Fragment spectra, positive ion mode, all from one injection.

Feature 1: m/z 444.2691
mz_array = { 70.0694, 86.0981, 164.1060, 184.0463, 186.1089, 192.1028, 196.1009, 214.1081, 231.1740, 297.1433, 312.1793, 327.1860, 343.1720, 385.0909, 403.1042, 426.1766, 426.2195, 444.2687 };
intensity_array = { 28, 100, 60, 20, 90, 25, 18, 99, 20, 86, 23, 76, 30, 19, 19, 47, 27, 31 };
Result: Best ion formula, uncertain: C21H38N3O7+. Eluted at 894 s.

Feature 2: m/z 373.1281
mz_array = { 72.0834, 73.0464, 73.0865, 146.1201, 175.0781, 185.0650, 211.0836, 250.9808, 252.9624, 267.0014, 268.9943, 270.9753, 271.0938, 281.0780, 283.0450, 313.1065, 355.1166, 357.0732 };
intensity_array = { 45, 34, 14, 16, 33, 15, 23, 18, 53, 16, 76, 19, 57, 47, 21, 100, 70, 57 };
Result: Best ion formula, uncertain: C20H21O7+. Some main peaks are unassigned, so the spectrum may be mixed. Eluted at 895 s.

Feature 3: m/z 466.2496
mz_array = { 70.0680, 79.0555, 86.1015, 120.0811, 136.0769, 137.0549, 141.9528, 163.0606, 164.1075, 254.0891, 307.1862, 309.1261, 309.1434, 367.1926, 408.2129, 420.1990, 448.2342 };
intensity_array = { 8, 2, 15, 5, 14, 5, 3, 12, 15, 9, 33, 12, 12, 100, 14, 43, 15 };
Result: Small ions: 136.0769 C8H10NO+, 120.0811 C8H10N+. No formula scored well. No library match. Eluted at 894 s.

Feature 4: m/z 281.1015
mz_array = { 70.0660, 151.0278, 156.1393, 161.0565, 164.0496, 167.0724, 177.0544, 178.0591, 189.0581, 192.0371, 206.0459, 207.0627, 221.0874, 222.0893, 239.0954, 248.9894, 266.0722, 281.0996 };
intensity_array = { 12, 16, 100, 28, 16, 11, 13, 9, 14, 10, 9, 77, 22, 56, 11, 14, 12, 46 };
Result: Small ions: 70.0660 C4H8N+. No formula scored well. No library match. Eluted at 896 s.

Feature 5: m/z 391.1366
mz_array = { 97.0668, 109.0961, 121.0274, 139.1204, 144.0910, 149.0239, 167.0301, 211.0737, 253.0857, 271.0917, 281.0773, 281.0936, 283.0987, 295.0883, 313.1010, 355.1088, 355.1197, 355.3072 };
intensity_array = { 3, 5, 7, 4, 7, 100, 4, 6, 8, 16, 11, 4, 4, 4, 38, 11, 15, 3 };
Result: Best ion formula, uncertain: C20H23O8+. Another ion of the same compound would help confirm this. Eluted at 896 s.
Peak formulas, by exact mass: 355.1197: C20H19O6+ (2 H2O lost); 253.0857: C16H13O3+; 149.0239: C8H5O3+

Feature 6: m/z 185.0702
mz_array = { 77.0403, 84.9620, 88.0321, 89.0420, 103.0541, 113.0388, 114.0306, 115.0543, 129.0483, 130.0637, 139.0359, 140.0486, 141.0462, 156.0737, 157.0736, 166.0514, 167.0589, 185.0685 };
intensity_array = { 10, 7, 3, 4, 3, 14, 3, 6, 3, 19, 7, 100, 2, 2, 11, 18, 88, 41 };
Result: Mass differences fit CH3NO to 140.0486. Small ions: 115.0543 C9H7+, 113.0388 C9H5+. No formula scored well. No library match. Eluted at 896 s.

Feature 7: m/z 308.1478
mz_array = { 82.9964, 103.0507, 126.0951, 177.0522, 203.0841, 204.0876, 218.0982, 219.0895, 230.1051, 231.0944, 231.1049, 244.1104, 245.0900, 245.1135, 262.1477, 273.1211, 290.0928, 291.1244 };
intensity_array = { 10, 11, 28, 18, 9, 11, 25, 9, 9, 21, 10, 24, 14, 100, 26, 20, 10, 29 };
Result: Best ion formula, uncertain: C16H22NO5+. This scan alone may not settle the call. Some main peaks are unassigned, so the spectrum may be mixed. Eluted at 896 s.

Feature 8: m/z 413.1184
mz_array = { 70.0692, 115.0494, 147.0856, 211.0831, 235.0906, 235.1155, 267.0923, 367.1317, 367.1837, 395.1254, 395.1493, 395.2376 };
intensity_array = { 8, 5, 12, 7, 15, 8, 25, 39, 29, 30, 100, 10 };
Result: Composition C20H22NaO8+; not identified further. Another ion of the same compound would help confirm this. Eluted at 895 s.

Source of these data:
Source given for the study: vinegar
Instrument: Agilent 5977B,  TripleTOF5600
Material: commercial vinegar
Title: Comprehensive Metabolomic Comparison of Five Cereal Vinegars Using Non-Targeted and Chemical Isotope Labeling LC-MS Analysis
Tags: GC-MS, LC-MS
MassIVE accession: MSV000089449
